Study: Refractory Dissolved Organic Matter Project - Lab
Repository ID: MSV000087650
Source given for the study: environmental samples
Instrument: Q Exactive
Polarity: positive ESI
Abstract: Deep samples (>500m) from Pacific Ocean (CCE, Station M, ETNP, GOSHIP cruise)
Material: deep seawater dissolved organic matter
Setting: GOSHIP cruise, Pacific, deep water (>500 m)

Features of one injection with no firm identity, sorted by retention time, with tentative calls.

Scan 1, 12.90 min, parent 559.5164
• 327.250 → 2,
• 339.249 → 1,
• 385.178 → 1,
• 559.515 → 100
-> Ion formula C34H68N2NaO2+; adduct and structure open. This ion alone may not settle the call.

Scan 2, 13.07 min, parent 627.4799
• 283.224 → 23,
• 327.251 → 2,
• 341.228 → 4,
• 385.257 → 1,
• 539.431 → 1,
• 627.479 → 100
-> Formula candidates: C34H68NaO8+ 0.47. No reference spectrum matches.

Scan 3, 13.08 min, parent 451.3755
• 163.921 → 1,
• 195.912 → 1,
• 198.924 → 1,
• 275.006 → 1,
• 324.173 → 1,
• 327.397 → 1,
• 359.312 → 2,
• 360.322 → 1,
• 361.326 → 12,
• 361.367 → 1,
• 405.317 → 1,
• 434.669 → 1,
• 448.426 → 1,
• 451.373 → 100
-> Best ion formula, uncertain: C26H52NaO4+.

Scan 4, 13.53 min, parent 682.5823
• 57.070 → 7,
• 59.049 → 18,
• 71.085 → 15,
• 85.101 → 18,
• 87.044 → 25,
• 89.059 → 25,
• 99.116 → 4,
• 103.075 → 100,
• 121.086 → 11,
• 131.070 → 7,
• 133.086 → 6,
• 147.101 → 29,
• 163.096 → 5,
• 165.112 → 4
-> Best ion formula, uncertain: C37H80NO9+.
Peak assignments: m/z 57.070 C4H9+; m/z 59.049 C3H7O+; m/z 71.085 C5H11+; m/z 85.101 C6H13+; m/z 87.044 C4H7O2+; m/z 99.116 C7H15+; m/z 103.075 C5H11O2+; m/z 121.086 C5H13O3+; m/z 131.070 C6H11O3+; m/z 147.101 C7H15O3+; m/z 163.096 C7H15O4+; m/z 165.112 C7H17O4+

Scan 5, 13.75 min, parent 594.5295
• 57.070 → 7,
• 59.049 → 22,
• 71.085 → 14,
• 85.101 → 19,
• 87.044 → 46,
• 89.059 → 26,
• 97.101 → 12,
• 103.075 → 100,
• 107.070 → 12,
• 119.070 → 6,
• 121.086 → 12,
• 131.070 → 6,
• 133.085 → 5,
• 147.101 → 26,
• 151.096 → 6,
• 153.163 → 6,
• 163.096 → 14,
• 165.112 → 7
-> Ion C33H72NO7+, likely [M+NH4]+ of C33H68O7; structure open.
Peak assignments: m/z 57.070 C4H9+; m/z 59.049 C3H7O+; m/z 71.085 C5H11+; m/z 85.101 C6H13+; m/z 87.044 C4H7O2+; m/z 97.101 C7H13+; m/z 103.075 C5H11O2+; m/z 107.070 C4H11O3+; m/z 119.070 C5H11O3+; m/z 121.086 C5H13O3+; m/z 131.070 C6H11O3+; m/z 147.101 C7H15O3+; m/z 151.096 C6H15O4+; m/z 153.163 C11H21+; m/z 163.096 C7H15O4+; m/z 165.112 C7H17O4+

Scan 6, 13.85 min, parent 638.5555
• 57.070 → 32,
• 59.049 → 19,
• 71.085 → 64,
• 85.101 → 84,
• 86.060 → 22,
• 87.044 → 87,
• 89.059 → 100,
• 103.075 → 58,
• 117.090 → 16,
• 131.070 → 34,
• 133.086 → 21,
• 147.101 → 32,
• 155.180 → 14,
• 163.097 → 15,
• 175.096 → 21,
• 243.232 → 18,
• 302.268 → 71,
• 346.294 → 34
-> Best ion formula, uncertain: C35H76NO8+. This scan alone may not settle the call.
Peak assignments: m/z 57.070 C4H9+; m/z 59.049 C3H7O+; m/z 71.085 C5H11+; m/z 85.101 C6H13+; m/z 87.044 C4H7O2+; m/z 103.075 C5H11O2+; m/z 117.090 C6H13O2+; m/z 131.070 C6H11O3+; m/z 147.101 C7H15O3+; m/z 155.180 C11H23+; m/z 163.097 C7H15O4+; m/z 175.096 C8H15O4+; m/z 243.232 C15H31O2+; m/z 302.268 C17H36NO3+; m/z 346.294 C19H40NO4+

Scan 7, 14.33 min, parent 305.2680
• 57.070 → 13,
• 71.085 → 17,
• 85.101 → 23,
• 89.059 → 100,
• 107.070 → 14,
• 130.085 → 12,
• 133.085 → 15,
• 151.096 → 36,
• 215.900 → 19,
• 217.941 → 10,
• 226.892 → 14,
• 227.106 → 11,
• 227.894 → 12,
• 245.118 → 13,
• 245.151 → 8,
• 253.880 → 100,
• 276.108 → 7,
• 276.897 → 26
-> [M+H]+ of C17H36O4; a weak lead is 2-[2-(2-undecoxyethoxy)ethoxy]ethanol, CCCCCCCCCCCOCCOCCOCCO or something close to it.
Candidates for C17H36O4 [M+H]+, with the chance of each: 2-[2-(2-undecoxyethoxy)ethoxy]ethanol, CCCCCCCCCCCOCCOCCOCCO (41%); other (59%)
Peak assignments: m/z 57.070 C4H9+; m/z 71.085 C5H11+; m/z 85.101 C6H13+; m/z 107.070 C4H11O3+; m/z 151.096 C6H15O4+

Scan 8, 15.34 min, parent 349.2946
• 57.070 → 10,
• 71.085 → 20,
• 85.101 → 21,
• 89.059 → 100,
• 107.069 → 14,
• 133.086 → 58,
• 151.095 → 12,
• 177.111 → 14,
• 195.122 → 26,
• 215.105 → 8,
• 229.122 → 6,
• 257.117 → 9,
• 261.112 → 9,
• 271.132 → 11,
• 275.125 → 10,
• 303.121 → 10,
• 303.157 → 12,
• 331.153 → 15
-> [M+H]+ of C19H40O5; a weak lead is 2-[2-[2-(2-undecoxyethoxy)ethoxy]ethoxy]ethanol, CCCCCCCCCCCOCCOCCOCCOCCO or something close to it. Likely class: Organooxygen compounds.
Candidates for C19H40O5 [M+H]+, with the chance of each: 2-[2-[2-(2-undecoxyethoxy)ethoxy]ethoxy]ethanol, CCCCCCCCCCCOCCOCCOCCOCCO (49%); other (51%)
Peak assignments: m/z 57.070 C4H9+; m/z 71.085 C5H11+; m/z 85.101 C6H13+; m/z 107.069 C4H11O3+; m/z 195.122 C8H19O5+

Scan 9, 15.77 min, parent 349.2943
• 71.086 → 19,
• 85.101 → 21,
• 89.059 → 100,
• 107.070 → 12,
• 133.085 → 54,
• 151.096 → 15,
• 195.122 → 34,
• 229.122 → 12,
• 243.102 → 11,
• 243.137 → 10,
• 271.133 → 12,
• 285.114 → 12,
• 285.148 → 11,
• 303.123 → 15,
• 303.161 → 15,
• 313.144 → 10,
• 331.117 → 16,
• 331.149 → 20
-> [M+H]+ of C19H40O5; a weak lead is 2-[2-[2-(2-undecoxyethoxy)ethoxy]ethoxy]ethanol, CCCCCCCCCCCOCCOCCOCCOCCO or something close to it. This scan alone may not settle the call.
Candidates for C19H40O5 [M+H]+, with the chance of each: 2-[2-[2-(2-undecoxyethoxy)ethoxy]ethoxy]ethanol, CCCCCCCCCCCOCCOCCOCCOCCO (67%); other (33%)
Peak assignments: m/z 71.086 C5H11+; m/z 85.101 C6H13+; m/z 107.070 C4H11O3+; m/z 151.096 C6H15O4+; m/z 195.122 C8H19O5+

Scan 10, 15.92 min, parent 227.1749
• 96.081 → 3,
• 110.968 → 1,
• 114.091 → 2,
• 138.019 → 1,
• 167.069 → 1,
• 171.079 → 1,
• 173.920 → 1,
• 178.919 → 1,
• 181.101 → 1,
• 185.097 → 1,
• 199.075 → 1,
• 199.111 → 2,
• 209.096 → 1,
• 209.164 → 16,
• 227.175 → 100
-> Best ion formula, uncertain: C12H23N2O2+. This spectrum alone may not be enough to confirm it.
Candidates for C12H22N2O2 [M+H]+, with the chance of each: 1,8-diazacyclotetradeca-7,14-diene-7,14-diol, OC1=NCCCCCC(O)=NCCCCC1 (16%); 1,8-diazacyclotetradecane-2,7-dione, O=C1CCCCC(=O)NCCCCCCN1 (3%); other (81%)
Peak assignments: m/z 96.081 C6H10N+; m/z 114.091 C6H12NO+; m/z 209.164 C12H21N2O+; m/z 227.175 C12H23N2O2+ precursor
